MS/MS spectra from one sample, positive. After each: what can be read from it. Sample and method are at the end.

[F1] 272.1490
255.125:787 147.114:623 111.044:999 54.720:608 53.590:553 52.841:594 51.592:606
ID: Best ion formula, uncertain: C13H22NO5+. This scan alone may not settle the call. Much of the strong signal is not assigned to this ion. The spectrum may be mixed. RT 26.7 min. Collision energy 30.

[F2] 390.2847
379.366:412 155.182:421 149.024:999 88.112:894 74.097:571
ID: Best ion formula, uncertain: C20H40NO6+. Another ion of the same compound would help confirm this. The spectrum may be mixed. RT 26.7 min. Collision energy 30.

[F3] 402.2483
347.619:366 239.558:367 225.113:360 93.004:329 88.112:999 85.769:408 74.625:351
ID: Best ion formula, uncertain: C20H36NO7+. Another ion of the same compound would help confirm this. RT 26.7 min. Collision energy 30.

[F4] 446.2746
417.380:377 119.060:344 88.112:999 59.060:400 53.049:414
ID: Best ion formula, uncertain: C22H40NO8+. Another ion of the same compound would help confirm this. Much of the strong signal is not assigned to this ion. The spectrum may be mixed. RT 26.7 min. Collision energy 30.

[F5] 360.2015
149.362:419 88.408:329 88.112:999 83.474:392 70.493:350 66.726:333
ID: Best ion formula, uncertain: C17H30NO7+. This scan alone may not settle the call. Much of the strong signal is not assigned to this ion. The spectrum may be mixed. RT 26.7 min. Collision energy 30.

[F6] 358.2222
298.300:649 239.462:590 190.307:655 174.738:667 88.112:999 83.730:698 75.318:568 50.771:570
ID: Best ion formula, uncertain: C18H32NO6+. Another ion of the same compound would help confirm this. Much of the strong signal is not assigned to this ion. RT 26.7 min. Collision energy 30.

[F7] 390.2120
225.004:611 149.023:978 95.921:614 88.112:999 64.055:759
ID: Best ion formula, uncertain: C18H32NO8+. This scan alone may not settle the call. Much of the strong signal is not assigned to this ion. The spectrum may be mixed. RT 26.7 min. Collision energy 30.

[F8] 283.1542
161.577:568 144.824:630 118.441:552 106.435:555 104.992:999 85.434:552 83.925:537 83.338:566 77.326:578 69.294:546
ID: The ion is C15H23O5+. Possibly formed in the source. Much of the strong signal is not assigned to this ion. The spectrum may be mixed. RT 26.7 min. Collision energy 30.

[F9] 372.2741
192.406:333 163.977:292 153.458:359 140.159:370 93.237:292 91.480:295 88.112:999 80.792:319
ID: Best ion formula, uncertain: C20H38NO5+. Much of the strong signal is not assigned to this ion. The spectrum may be mixed. RT 26.7 min. Collision energy 30.

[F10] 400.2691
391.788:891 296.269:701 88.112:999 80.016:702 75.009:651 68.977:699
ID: Best ion formula, uncertain: C21H38NO6+. This scan alone may not settle the call. The spectrum may be mixed. RT 26.7 min. Collision energy 30.

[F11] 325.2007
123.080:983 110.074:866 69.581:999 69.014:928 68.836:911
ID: Best ion formula, uncertain: C18H29O5+. Another ion of the same compound would help confirm this. Much of the strong signal is not assigned to this ion. The spectrum may be mixed. RT 26.7 min. Collision energy 30.

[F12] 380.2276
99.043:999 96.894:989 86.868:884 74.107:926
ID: The ion is C17H34NO8+. This scan alone may not settle the call. Much of the strong signal is not assigned to this ion. RT 26.7 min. Collision energy 30.

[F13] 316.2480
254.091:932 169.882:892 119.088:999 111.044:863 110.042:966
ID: Best ion formula, uncertain: C17H34NO4+. This scan alone may not settle the call. Much of the strong signal is not assigned to this ion. The spectrum may be mixed. RT 26.7 min. Collision energy 30.

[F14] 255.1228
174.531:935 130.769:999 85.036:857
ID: Best ion formula, uncertain: C13H19O5+. Another ion of the same compound would help confirm this. Much of the strong signal is not assigned to this ion. The spectrum may be mixed. RT 26.7 min. Collision energy 30.

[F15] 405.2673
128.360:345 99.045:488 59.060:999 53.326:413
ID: Best ion formula, uncertain: C20H38NO7+. The selected precursor is its M+1 isotope peak. The spectrum may be mixed. RT 26.8 min. Collision energy 30.

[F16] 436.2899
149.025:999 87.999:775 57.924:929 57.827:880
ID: Best ion formula, uncertain: C21H42NO8+. Another ion of the same compound would help confirm this. Much of the strong signal is not assigned to this ion. The spectrum may be mixed. RT 26.8 min. Collision energy 30.

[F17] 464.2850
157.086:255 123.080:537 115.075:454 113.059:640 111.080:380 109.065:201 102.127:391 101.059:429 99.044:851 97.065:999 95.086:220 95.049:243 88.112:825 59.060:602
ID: Best ion formula, uncertain: C22H42NO9+. (p = 0.75). RT 26.8 min. Collision energy 30.
Fragment ions: 157.086 C8H13O3+ | 123.080 C8H11O+ | 115.075 C6H11O2+ | 113.059 C6H9O2+ | 111.080 C7H11O+ | 109.065 C7H9O+ | 101.059 C5H9O2+ | 99.044 C5H7O2+ | 97.065 C6H9O+ | 95.086 C7H11+ | 95.049 C6H7O+

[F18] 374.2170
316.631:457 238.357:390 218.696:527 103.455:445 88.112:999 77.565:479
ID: Best ion formula, uncertain: C18H32NO7+. This scan alone may not settle the call. Much of the strong signal is not assigned to this ion. The spectrum may be mixed. RT 26.8 min. Collision energy 30.

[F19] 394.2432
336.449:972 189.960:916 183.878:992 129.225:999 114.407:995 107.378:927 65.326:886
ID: Best ion formula, uncertain: C18H36NO8+. Another ion of the same compound would help confirm this. Much of the strong signal is not assigned to this ion. RT 26.8 min. Collision energy 30.

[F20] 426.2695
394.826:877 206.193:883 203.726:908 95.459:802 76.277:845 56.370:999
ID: Best ion formula, uncertain: C19H40NO9+. Another ion of the same compound would help confirm this. Much of the strong signal is not assigned to this ion. RT 26.8 min. Collision energy 30.

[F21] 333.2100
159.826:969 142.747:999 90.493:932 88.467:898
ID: Best ion formula, uncertain: C16H30NO6+. The selected precursor is its M+1 isotope peak. RT 26.9 min. Collision energy 30.

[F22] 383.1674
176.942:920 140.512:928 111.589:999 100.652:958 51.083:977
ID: Best ion formula, uncertain: C17H28NaO8+. Another ion of the same compound would help confirm this. Much of the strong signal is not assigned to this ion. The spectrum may be mixed. RT 26.9 min. Collision energy 30.

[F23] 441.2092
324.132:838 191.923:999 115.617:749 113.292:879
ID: Best ion formula, uncertain: C20H34NaO9+. Another ion of the same compound would help confirm this. Much of the strong signal is not assigned to this ion. RT 26.9 min. Collision energy 30.

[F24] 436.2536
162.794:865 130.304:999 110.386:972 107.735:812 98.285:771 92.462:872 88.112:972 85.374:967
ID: Best ion formula, uncertain: C20H38NO9+. This scan alone may not settle the call. Much of the strong signal is not assigned to this ion. RT 26.9 min. Collision energy 30.

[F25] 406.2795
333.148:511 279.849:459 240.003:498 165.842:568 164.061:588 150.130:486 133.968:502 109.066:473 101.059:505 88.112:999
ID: Best ion formula, uncertain: C20H40NO7+. This scan alone may not settle the call. Much of the strong signal is not assigned to this ion. The spectrum may be mixed. RT 26.9 min. Collision energy 30.

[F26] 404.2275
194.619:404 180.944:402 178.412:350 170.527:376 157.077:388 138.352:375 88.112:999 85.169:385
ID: Best ion formula, uncertain: C19H34NO8+. Another ion of the same compound would help confirm this. Much of the strong signal is not assigned to this ion. The spectrum may be mixed. RT 26.9 min. Collision energy 30.

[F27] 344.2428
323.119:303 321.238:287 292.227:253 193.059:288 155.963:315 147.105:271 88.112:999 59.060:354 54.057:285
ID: Best ion formula, uncertain: C18H34NO5+. This scan alone may not settle the call. Much of the strong signal is not assigned to this ion. The spectrum may be mixed. RT 26.9 min. Collision energy 30.

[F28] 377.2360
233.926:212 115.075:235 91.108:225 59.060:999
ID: Best ion formula, uncertain: C18H34NO7+. The selected precursor is its M+1 isotope peak. The spectrum may be mixed. RT 26.9 min. Collision energy 30.

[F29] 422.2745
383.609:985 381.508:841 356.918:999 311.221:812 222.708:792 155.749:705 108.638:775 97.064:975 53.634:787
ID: Best ion formula, uncertain: C20H40NO8+. Another ion of the same compound would help confirm this. Much of the strong signal is not assigned to this ion. RT 26.9 min. Collision energy 30.

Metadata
Organism or sample type: Caenorhabditis elegans
Mass spectrometer: Thermo Orbitrap ID-X Tribrid
Material: whole worms (day 1 adults)
Time: day 1 adult
Genotype: wild type
Method: positive mode lipidomics, C18
Medium: NGM plates with OP50, 51 mM NaCl
This injection: chromatography: Reversed phase; Thermo Accucore Vanquish C18+ UHPLC (100 x 2.1mm, 1.5um)
Title: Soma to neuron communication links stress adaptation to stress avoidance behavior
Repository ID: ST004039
